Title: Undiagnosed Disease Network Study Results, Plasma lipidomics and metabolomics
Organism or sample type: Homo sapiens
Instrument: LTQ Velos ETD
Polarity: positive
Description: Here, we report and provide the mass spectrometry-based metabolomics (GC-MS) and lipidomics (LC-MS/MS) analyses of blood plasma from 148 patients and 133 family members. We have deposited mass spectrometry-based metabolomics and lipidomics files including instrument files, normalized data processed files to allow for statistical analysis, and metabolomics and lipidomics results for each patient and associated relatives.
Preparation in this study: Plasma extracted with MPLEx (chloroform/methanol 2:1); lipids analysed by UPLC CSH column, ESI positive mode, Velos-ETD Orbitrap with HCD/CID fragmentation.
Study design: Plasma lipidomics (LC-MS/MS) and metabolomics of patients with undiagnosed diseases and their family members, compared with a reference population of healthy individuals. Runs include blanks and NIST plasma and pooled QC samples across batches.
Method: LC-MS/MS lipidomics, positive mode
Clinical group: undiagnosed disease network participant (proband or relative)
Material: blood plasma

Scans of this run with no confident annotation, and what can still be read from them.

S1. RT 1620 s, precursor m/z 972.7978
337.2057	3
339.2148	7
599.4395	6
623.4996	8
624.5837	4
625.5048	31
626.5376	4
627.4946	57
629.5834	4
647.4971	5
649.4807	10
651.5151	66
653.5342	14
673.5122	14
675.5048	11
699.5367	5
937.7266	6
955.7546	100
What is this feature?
Tentative composition C63H106NO6+.

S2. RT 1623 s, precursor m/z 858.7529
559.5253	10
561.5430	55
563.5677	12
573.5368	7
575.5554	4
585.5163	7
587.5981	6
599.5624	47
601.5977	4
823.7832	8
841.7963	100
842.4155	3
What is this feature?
Composition C54H100NO6+; not identified further. This scan alone may not settle the call.

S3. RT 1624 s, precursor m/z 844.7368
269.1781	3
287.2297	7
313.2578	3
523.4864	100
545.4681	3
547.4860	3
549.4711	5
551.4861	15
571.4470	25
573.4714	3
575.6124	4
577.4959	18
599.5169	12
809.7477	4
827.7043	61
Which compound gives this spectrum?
Tentative composition C53H98NO6+.

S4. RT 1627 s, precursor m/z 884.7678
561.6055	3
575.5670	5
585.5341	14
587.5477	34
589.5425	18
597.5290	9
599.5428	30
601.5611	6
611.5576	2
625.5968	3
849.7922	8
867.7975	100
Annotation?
Tentative composition C56H102NO6+. Some main peaks are unassigned, so the spectrum may be mixed.

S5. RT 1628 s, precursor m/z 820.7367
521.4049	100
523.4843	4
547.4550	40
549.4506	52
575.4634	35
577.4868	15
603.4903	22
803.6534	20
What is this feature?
Tentative composition C51H98NO6+. Estimated probability 0.66.
Annotated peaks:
  m/z 549.4506 C34H61O5+
  m/z 521.4049 C31H55NO5+•

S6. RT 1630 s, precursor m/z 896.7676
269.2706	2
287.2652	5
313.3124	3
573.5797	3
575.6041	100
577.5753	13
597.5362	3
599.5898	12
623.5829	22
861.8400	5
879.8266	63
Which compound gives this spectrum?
Composition C57H102NO6+; not identified further. This scan alone may not settle the call.

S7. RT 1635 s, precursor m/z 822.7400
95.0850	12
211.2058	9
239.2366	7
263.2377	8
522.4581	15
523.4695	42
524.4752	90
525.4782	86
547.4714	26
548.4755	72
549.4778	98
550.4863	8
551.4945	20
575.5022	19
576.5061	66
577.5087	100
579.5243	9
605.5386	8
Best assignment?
Small ions: 95.0850 C7H11+. No confident formula. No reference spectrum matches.

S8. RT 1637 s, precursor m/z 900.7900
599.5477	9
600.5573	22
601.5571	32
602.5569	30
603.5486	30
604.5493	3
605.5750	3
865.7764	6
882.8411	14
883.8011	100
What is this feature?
Tentative composition C57H104NO6+. What was isolated is the M+2 isotope of that ion.

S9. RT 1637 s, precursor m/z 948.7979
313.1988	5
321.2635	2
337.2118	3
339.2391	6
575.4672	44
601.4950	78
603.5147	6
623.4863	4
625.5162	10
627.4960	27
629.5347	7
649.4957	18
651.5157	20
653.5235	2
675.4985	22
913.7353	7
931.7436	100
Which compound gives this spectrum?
Tentative composition C61H106NO6+.

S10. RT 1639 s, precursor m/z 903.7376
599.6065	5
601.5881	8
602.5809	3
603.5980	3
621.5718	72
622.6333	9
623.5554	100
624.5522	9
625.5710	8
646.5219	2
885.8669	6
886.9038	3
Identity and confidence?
Ion C57H100NaO6+, likely [M+Na]+ of C57H100O6; structure open. Class: Glycerolipids. This scan alone may not settle the call. Estimated probability 0.92.
Annotated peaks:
  m/z 623.5554 C37H76NaO5+
  m/z 601.5881 C39H78NaO2+

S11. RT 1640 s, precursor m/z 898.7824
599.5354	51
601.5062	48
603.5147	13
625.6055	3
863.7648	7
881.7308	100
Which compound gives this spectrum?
Composition C57H104NO6+; not identified further. This scan alone may not settle the call. Some main peaks are unassigned, so the spectrum may be mixed.

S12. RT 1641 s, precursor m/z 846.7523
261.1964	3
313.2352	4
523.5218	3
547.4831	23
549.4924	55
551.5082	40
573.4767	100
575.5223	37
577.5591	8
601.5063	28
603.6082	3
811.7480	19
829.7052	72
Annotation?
Composition C53H100NO6+; not identified further.

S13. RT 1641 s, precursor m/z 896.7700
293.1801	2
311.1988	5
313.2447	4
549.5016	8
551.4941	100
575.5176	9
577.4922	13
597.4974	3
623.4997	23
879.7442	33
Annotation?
Composition C57H102NO6+; not identified further.

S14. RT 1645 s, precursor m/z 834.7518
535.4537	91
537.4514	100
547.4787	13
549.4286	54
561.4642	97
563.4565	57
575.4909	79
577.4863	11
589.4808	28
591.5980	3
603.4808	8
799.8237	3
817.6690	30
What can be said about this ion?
Tentative composition C52H100NO6+. Some main peaks are unassigned, so the spectrum may be mixed.

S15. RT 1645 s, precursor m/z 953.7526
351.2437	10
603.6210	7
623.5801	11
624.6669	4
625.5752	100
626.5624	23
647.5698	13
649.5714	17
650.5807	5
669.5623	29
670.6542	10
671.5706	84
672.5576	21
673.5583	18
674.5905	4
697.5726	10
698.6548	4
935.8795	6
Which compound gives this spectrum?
Tentative composition C61H102NaO6+.
Annotated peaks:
  m/z 697.5726 C43H78NaO5+
  m/z 671.5706 C45H76NaO2+
  m/z 669.5623 C47H73O2+
  m/z 625.5752 C39H77O5+

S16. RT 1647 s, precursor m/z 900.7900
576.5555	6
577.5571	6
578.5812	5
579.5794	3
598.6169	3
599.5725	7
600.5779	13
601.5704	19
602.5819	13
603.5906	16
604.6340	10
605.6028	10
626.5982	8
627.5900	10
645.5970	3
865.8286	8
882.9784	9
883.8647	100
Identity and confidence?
Tentative composition C57H104NO6+. What was isolated is the M+2 isotope of that ion.

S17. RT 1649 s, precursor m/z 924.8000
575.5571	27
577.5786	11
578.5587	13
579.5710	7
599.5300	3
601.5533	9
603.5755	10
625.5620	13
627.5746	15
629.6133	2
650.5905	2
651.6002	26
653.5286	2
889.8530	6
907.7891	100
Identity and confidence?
Composition C59H106NO6+; not identified further. This scan alone may not settle the call.

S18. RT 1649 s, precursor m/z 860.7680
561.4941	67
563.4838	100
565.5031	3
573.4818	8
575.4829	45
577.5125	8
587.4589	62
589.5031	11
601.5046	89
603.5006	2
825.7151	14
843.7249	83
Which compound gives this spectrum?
Tentative composition C54H102NO6+.

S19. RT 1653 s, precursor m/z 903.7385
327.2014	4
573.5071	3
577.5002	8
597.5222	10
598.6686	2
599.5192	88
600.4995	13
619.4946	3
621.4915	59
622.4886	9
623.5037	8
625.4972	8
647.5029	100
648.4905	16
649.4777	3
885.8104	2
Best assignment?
Tentative composition C57H100NaO6+. This scan alone may not settle the call.

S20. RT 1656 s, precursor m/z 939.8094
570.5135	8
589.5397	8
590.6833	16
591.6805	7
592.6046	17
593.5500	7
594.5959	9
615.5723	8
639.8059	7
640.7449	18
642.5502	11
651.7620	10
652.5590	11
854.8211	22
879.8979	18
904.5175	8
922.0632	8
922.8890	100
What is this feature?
Tentative composition C59H107N2O6+. Another ion of the same compound would help confirm this.

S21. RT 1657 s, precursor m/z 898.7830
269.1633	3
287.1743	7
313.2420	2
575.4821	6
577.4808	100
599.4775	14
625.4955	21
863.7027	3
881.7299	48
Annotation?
Tentative composition C57H104NO6+.
Annotated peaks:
  m/z 577.4808 C36H65O5+

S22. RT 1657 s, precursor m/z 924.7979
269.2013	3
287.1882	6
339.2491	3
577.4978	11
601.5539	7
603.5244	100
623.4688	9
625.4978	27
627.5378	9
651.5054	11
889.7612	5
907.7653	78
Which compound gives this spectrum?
Composition C59H106NO6+; not identified further. This scan alone may not settle the call.

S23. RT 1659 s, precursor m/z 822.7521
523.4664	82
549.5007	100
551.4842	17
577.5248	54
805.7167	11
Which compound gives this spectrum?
Composition C51H100NO6+; not identified further.

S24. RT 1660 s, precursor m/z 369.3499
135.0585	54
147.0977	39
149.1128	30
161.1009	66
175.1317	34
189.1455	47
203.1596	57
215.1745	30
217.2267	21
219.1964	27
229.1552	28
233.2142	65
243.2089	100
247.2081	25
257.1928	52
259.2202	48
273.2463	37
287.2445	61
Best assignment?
Composition C27H45+; not identified further. This scan alone may not settle the call. Some main peaks are unassigned, so the spectrum may be mixed.

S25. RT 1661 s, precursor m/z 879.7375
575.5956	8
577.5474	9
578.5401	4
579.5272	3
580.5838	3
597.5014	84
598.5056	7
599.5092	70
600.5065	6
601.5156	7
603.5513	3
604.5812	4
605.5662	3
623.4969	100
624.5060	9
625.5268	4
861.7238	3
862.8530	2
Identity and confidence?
Composition C55H100NaO6+; not identified further. This scan alone may not settle the call.
